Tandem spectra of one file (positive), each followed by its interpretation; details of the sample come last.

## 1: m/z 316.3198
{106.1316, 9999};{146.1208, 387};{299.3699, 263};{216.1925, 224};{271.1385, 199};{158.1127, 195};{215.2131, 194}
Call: Ion formula probably C19H42NO2+. This scan alone may not settle the call. Some main peaks are unassigned, so the spectrum may be mixed. It comes off at 11.2 min.

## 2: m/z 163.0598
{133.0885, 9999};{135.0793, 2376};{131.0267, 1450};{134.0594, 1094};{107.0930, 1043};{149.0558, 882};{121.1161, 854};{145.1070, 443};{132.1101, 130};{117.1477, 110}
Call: Ion formula probably C6H11O5+. This scan alone may not settle the call. Some main peaks are unassigned, so the spectrum may be mixed. It comes off at 10.5 min.

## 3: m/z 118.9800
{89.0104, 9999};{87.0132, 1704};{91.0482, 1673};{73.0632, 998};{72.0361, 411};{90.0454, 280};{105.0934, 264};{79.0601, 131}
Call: Likely inorganic or metal-containing ion. This scan alone may not settle the call. (p = 0.78). It comes off at 11.5 min.

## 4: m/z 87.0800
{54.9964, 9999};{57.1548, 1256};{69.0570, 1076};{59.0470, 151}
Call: The ion is C5H11O+. This scan alone may not settle the call. Some main peaks are unassigned, so the spectrum may be mixed. It comes off at 12.1 min.

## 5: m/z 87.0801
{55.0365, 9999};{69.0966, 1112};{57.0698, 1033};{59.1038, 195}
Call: The ion is C5H11O+. This scan alone may not settle the call. Some main peaks are unassigned, so the spectrum may be mixed. It comes off at 12.0 min.

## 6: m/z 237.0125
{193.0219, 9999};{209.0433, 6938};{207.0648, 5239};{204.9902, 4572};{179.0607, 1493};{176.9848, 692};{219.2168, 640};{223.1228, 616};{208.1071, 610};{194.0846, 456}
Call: Likely inorganic or metal-containing ion. This scan alone may not settle the call. (p = 0.74). It comes off at 12.1 min.

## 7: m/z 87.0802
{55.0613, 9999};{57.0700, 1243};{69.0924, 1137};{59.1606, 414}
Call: The ion is C5H11O+. This scan alone may not settle the call. Some main peaks are unassigned, so the spectrum may be mixed. It comes off at 12.1 min.

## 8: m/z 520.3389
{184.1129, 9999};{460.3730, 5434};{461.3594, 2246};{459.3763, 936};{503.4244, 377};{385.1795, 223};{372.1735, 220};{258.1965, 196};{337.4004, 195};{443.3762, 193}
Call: Ion formula probably C26H51NO7P+. This scan alone may not settle the call. (p = 0.69). It comes off at 12.3 min.
Peak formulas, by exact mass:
- 184.1129: C13H14N+

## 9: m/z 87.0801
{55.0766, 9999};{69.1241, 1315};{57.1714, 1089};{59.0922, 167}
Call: Ion formula probably C5H11O+. This scan alone may not settle the call. Some main peaks are unassigned, so the spectrum may be mixed. It comes off at 12.0 min.

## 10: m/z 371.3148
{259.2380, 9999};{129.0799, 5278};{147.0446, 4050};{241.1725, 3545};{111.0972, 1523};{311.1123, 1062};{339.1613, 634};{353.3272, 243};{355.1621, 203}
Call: Ion formula probably C22H43O4+. This scan alone may not settle the call. Some main peaks are unassigned, so the spectrum may be mixed. It comes off at 11.7 min.

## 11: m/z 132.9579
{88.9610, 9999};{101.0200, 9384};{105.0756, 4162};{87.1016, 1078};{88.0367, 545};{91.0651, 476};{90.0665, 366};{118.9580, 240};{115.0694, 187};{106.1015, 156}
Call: Likely inorganic or metal-containing ion. This scan alone may not settle the call. (p = 0.60). It comes off at 11.4 min.

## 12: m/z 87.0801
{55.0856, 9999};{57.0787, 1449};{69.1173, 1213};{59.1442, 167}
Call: Ion formula probably C5H11O+. This scan alone may not settle the call. Some main peaks are unassigned, so the spectrum may be mixed. It comes off at 12.1 min.

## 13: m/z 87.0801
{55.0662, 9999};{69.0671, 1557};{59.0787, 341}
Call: Ion formula probably C5H11O+. This scan alone may not settle the call. Some main peaks are unassigned, so the spectrum may be mixed. It comes off at 11.9 min.

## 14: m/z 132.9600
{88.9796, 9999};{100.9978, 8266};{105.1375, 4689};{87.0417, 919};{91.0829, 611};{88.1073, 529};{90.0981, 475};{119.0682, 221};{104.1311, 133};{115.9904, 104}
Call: Likely inorganic or metal-containing ion. This scan alone may not settle the call. (p = 0.78). It comes off at 11.3 min.

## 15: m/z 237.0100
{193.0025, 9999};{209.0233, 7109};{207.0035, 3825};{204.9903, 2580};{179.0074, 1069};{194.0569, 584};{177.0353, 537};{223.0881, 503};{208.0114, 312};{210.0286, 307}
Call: Likely inorganic or metal-containing ion. This scan alone may not settle the call. (p = 0.73). It comes off at 12.6 min.

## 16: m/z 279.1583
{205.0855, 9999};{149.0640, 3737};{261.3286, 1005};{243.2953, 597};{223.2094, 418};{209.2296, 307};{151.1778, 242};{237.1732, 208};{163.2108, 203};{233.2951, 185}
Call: C16H23O4+; most likely C16H22O4 as [M+H]+. No structure assigned. This scan alone may not settle the call. (p = 0.73). It comes off at 11.9 min.
Peak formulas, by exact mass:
- 205.0855: C12H13O3+ (C4H10O lost)
Possible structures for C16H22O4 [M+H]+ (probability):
- Dibutyl phthalate, CCCCOC(=O)c1ccccc1C(=O)OCCCC: 0.19
- none of these: 0.81

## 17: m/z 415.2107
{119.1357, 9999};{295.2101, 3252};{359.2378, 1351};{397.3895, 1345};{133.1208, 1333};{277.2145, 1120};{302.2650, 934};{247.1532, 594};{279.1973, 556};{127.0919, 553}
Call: Ion formula probably C24H31O6+. This scan alone may not settle the call. Some main peaks are unassigned, so the spectrum may be mixed. It comes off at 11.6 min.

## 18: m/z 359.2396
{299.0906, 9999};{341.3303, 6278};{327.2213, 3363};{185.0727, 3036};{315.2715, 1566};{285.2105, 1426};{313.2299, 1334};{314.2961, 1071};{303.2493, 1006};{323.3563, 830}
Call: Likely siloxane background ion. This scan alone may not settle the call. (p = 0.93). It comes off at 11.7 min.

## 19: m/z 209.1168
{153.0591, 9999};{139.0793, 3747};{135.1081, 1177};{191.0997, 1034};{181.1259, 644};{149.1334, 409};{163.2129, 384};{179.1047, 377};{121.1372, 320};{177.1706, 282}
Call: The ion is C12H17O3+. This scan alone may not settle the call. Some main peaks are unassigned, so the spectrum may be mixed. It comes off at 11.5 min.

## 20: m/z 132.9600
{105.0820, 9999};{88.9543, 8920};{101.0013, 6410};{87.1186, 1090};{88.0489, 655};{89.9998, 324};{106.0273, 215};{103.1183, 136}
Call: Likely inorganic or metal-containing ion. This scan alone may not settle the call. (p = 0.78). It comes off at 10.7 min.

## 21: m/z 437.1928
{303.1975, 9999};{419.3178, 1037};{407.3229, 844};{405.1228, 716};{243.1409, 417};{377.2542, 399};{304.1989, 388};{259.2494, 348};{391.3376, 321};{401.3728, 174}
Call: Ion formula probably C24H30NaO6+. Another ion of the same compound would help confirm this. (p = 0.76). It comes off at 11.5 min.
Peak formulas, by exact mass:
- 303.1975: C19H27O3+

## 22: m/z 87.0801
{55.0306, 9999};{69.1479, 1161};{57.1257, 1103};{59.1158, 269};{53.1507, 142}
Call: The ion is C5H11O+. This scan alone may not settle the call. Some main peaks are unassigned, so the spectrum may be mixed. It comes off at 12.2 min.

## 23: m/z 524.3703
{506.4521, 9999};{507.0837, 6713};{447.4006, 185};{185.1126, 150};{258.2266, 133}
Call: Ion formula probably C26H55NO7P+. This scan alone may not settle the call. Some main peaks are unassigned, so the spectrum may be mixed. It comes off at 12.8 min.

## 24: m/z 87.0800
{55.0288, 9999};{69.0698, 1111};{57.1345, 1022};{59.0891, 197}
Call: Ion formula probably C5H11O+. This scan alone may not settle the call. Some main peaks are unassigned, so the spectrum may be mixed. It comes off at 12.3 min.

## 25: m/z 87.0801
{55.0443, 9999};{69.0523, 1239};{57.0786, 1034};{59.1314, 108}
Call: The ion is C5H11O+. This scan alone may not settle the call. Some main peaks are unassigned, so the spectrum may be mixed. It comes off at 12.0 min.

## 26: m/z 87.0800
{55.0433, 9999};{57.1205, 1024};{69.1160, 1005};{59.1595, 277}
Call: Ion formula probably C5H11O+. This scan alone may not settle the call. Some main peaks are unassigned, so the spectrum may be mixed. It comes off at 12.2 min.

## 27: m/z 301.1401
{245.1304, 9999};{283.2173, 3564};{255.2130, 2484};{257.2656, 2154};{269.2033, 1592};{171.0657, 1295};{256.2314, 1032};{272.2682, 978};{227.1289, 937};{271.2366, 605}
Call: Ion formula probably C16H22NaO4+. Another ion of the same compound would help confirm this. Some main peaks are unassigned, so the spectrum may be mixed. It comes off at 11.9 min.

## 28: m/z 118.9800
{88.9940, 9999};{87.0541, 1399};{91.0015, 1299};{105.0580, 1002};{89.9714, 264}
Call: Likely inorganic or metal-containing ion. This scan alone may not settle the call. (p = 0.78). It comes off at 12.8 min.

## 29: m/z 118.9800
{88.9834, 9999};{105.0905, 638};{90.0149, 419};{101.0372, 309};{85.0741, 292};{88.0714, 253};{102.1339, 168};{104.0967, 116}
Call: Likely inorganic or metal-containing ion. This scan alone may not settle the call. (p = 0.78). It comes off at 12.1 min.

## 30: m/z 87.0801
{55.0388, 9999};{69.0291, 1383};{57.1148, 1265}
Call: The ion is C5H11O+. This scan alone may not settle the call. Some main peaks are unassigned, so the spectrum may be mixed. It comes off at 12.0 min.

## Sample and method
Species: Homo sapiens
Acquired on: LTQ Orbitrap Velos (Thermo Scientific)
Sample: material: maternal plasma
Study: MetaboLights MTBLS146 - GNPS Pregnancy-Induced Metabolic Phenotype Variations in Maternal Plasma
